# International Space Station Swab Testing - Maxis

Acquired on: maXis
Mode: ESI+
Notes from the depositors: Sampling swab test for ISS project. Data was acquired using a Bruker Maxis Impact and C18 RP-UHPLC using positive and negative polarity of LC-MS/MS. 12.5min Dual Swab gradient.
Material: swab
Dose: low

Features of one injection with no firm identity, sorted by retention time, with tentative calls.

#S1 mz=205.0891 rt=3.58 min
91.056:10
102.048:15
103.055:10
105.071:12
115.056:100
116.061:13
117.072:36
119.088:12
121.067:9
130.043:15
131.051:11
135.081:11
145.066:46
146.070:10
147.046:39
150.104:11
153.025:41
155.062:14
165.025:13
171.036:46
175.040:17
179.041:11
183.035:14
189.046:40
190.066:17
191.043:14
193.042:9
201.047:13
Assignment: Neutral losses: C3H2O3 to 119.088.

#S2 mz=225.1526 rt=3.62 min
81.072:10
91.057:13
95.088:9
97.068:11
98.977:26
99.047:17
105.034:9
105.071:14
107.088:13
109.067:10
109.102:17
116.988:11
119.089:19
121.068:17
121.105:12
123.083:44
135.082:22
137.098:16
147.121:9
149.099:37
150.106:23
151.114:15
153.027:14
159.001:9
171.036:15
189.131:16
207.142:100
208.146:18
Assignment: Neutral losses: H2O to 207.142, 2 H2O to 189.131. Small ions: 137.098 C9H13O+.

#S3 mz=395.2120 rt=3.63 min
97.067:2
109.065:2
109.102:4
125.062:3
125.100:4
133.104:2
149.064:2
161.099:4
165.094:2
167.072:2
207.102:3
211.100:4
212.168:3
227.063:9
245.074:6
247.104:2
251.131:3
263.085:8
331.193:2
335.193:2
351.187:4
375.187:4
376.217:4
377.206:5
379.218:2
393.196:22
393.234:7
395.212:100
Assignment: Neutral losses: H2O to 377.206, C2H4O2 to 335.193. Small ions: 109.102 C8H13+, 97.067 C6H9O+.

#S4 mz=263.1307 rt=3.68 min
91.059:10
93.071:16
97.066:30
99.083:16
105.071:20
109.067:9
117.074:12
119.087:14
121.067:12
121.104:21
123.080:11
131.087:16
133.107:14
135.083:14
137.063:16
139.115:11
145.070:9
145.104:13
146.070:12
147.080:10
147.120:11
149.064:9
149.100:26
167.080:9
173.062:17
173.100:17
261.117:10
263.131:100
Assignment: Best ion formula, uncertain: C15H19O4+. This scan alone may not settle the call.

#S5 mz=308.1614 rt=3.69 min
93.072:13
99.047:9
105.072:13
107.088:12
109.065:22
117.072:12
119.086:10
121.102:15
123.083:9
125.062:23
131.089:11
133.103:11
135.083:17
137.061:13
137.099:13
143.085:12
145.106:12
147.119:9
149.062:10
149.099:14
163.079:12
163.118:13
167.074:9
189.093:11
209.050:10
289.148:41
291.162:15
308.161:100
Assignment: Small ions: 123.083 C8H11O+, 93.072 C7H9+. Candidate ion formulas, none certain: C12H26N3O4S+ (score 0.11, explains 86%).

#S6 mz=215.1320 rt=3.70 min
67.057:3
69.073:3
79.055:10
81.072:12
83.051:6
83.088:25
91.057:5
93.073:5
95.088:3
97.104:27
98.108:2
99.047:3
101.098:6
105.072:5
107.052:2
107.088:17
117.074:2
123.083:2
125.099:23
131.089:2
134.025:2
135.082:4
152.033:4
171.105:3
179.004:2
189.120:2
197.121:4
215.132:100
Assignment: Neutral losses: H2O to 197.121. Small ions: 123.083 C8H11O+, 79.055 C6H7+.

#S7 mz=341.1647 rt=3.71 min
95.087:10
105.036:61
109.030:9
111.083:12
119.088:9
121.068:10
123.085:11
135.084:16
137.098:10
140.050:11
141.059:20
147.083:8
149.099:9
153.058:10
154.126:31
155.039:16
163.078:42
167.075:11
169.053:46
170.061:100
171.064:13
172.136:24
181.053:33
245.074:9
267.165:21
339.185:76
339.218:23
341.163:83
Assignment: Neutral losses: C2H2O3 to 267.165. Small ions: 95.087 C7H11+.

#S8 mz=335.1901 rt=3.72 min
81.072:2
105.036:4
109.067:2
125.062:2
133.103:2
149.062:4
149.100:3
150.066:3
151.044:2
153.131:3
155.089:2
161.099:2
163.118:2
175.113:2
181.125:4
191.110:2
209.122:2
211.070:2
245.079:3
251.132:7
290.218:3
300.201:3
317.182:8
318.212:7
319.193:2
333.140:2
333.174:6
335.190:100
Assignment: Neutral losses: H2O to 317.182. Small ions: 109.067 C7H9O+.

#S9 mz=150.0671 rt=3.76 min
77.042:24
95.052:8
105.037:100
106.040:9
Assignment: Likely formula C7H7N3O ([M+H]+, ion C7H8N3O+). Much of the strong signal is not assigned to this ion.

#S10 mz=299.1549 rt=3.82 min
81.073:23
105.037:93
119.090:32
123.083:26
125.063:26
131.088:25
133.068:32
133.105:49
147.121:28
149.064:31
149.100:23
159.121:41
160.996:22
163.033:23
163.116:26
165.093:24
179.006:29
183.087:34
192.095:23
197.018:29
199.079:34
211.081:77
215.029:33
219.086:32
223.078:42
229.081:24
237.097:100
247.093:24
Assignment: Neutral losses: C6H12O6 to 119.090.

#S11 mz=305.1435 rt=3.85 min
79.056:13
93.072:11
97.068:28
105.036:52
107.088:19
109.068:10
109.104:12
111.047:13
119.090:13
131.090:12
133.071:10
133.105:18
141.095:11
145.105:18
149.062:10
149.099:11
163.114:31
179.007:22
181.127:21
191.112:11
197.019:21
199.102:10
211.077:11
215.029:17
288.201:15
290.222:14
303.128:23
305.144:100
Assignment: Small ions: 93.072 C7H9+, 79.056 C6H7+.

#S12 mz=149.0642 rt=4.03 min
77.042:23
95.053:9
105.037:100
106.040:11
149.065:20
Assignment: Candidate ion formulas, none certain: C6H13O2S+ (score 0.44, explains 54%).

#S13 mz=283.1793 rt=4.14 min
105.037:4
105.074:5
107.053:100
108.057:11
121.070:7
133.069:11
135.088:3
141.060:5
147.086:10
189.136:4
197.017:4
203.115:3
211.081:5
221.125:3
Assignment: Candidate ion formulas, none certain: C10H27N4O3S+ (score 0.10, explains 71%).

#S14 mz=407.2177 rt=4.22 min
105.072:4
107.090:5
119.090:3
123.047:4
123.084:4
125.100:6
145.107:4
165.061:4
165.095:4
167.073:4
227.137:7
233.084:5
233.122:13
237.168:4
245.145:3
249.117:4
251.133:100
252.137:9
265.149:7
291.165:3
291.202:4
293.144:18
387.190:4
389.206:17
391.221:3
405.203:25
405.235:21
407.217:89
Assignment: Neutral losses: H2O to 389.206. Candidate ion formulas, none certain: C22H29F2N2O3+ (score 0.64, explains 82%). Top candidate: [M+H]+ of C22H28F2N2O3. If C22H29F2N2O3+: fragments: 389.206 C22H27F2N2O2+, 227.137 C12H17F2N2+.

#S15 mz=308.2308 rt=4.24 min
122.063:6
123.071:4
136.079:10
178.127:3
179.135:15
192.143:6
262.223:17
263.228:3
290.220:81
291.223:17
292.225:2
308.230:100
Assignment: Neutral losses: H2O to 290.220, CH2O2 to 262.223.
